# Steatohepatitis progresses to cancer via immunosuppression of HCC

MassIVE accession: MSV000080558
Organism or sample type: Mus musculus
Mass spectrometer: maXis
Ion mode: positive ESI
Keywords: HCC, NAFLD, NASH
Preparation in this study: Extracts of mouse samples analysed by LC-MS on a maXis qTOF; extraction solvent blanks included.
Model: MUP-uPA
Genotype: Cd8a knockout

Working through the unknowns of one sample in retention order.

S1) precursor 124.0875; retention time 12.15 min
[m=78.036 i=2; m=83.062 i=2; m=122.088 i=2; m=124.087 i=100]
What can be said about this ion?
Tentative composition C6H10N3+.

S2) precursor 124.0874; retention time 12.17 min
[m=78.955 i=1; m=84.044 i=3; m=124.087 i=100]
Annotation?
Tentative composition C6H10N3+. A better scan would help confirm this.

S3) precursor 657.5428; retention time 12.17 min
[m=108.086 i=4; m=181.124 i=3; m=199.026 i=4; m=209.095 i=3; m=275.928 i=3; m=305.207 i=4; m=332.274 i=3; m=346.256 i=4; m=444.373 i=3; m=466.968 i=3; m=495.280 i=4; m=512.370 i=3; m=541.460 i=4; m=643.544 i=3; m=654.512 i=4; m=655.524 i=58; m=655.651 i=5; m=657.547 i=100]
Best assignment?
Tentative composition C40H74NaO5+. A better scan would help confirm this.

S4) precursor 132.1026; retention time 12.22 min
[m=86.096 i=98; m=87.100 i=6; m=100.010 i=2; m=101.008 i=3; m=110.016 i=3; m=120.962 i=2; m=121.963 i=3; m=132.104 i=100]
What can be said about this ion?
Losses from the precursor: CH2O2 to 86.096. Small ions: 86.096 C5H12N+. Commonly read as 86.096 (leucine or isoleucine immonium), though other structures fit. Ranked ion formulas (unconfirmed): C6H14NO2+, score 0.27. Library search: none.

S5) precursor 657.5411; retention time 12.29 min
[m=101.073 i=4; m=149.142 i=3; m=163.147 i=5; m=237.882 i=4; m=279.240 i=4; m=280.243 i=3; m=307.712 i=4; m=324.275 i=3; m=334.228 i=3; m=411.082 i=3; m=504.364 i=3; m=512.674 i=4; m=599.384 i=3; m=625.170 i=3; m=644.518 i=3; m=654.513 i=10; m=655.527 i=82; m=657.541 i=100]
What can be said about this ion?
Tentative composition C40H74NaO5+. A better scan would help confirm this.

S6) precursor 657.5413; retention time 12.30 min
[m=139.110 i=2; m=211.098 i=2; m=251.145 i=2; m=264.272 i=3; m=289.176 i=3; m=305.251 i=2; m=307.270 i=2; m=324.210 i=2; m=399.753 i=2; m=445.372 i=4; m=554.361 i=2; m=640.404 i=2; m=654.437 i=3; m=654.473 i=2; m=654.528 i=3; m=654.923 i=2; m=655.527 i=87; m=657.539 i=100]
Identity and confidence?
Tentative composition C40H74NaO5+. A better scan would help confirm this.

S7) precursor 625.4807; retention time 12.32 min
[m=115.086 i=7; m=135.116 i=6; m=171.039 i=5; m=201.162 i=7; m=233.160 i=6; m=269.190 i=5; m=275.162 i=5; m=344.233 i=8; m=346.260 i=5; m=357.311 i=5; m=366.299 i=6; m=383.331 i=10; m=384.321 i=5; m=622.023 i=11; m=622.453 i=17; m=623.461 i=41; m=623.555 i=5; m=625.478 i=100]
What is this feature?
Ion formula C38H66NaO5+; adduct and structure open. This ion alone may not settle the call.

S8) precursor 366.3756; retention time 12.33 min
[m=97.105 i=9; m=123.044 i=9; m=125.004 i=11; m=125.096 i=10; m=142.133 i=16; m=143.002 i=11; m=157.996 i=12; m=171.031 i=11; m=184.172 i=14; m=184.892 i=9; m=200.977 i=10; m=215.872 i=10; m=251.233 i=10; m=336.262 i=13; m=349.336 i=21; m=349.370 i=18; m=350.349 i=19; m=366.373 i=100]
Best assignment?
Tentative composition C24H48NO+. A better scan would help confirm this.

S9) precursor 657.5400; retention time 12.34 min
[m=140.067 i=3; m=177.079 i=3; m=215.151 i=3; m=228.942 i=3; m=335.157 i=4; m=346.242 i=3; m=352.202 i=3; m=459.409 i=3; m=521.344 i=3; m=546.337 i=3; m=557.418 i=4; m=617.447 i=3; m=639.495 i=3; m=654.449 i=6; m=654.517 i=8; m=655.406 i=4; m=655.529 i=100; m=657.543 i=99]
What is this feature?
Tentative composition C40H74NaO5+. A better scan would help confirm this.

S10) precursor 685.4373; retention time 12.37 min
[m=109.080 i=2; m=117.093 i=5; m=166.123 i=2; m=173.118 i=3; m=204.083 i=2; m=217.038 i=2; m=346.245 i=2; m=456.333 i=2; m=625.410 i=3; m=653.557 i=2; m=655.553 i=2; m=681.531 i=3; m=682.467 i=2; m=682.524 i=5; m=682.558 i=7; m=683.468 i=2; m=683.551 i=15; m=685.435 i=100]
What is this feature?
Ion formula C42H63NaO4P+; adduct and structure open. This ion alone may not settle the call.

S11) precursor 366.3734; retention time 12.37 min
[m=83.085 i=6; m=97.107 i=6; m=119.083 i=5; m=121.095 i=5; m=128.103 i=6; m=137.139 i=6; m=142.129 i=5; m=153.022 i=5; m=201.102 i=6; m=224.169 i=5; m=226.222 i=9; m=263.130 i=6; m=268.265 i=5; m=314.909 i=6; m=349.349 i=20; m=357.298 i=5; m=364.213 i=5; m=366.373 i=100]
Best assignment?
Tentative composition C24H48NO+.

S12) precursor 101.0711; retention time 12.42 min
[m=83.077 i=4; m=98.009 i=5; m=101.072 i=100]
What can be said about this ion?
Ion formula C4H9N2O+; adduct and structure open. A better scan would help confirm this.

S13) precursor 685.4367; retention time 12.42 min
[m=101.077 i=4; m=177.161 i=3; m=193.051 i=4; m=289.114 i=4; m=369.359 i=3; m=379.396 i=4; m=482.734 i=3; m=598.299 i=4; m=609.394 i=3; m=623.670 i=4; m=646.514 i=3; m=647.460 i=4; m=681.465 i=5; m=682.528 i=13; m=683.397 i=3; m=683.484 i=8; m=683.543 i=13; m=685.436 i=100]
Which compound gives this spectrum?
Tentative composition C42H63NaO4P+. This ion alone may not settle the call.

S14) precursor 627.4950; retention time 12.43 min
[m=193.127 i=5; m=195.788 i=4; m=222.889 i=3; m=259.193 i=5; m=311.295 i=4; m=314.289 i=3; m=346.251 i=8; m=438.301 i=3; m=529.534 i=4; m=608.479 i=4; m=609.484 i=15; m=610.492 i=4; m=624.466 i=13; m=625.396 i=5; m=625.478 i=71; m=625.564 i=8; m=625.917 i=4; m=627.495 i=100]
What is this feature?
Tentative composition C40H67O5+. A better scan would help confirm this.

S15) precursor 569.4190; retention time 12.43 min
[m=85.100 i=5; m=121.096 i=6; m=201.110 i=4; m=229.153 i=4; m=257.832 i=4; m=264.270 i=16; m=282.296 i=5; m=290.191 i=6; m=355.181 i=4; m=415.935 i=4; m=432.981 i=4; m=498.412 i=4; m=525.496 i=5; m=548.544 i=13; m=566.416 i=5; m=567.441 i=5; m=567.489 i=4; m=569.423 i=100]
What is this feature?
Small ions: 121.096 C4H13N2O2+, 85.100 C6H13+. No formula scored well. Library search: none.
